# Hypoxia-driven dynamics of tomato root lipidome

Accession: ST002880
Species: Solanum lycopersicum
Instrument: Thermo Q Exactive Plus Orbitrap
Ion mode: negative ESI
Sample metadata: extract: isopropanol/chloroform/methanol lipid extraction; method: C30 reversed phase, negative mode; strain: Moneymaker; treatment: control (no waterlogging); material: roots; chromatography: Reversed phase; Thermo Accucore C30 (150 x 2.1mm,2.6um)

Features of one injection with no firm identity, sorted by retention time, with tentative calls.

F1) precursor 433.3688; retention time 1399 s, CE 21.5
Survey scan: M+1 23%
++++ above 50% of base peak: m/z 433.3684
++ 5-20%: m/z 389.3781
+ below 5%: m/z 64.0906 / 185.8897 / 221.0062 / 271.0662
Tentative composition C28H49O3-.

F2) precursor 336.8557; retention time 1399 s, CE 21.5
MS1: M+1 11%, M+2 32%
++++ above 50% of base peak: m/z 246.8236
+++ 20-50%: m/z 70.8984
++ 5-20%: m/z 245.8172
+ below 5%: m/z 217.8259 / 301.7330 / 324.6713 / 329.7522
Reads as inorganic or metal-containing ion. This scan alone may not settle the call.

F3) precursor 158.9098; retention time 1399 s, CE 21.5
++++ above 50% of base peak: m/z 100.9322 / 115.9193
Reads as inorganic or metal-containing ion. The spectrum may be mixed.

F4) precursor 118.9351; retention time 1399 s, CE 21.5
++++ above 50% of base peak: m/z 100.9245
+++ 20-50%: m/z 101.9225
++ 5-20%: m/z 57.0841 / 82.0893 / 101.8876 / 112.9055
Reads as inorganic or metal-containing ion. This scan alone may not settle the call. The spectrum may be mixed.

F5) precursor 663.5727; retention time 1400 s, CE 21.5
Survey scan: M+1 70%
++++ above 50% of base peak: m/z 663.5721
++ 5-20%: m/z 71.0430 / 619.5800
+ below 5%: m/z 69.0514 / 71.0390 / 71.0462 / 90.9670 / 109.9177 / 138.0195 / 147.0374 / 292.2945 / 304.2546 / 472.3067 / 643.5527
Tentative composition C45H75O3-. This scan alone may not settle the call.

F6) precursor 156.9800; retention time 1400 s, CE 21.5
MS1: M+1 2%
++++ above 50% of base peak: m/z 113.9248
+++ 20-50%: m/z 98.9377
Reads as inorganic or metal-containing ion.

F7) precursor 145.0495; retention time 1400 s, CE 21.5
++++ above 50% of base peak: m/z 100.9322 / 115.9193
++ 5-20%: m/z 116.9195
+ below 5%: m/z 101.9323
Reads as inorganic or metal-containing ion. The spectrum may be mixed.

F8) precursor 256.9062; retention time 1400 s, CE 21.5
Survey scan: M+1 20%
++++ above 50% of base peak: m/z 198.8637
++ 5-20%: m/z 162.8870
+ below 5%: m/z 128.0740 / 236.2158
Reads as inorganic or metal-containing ion.
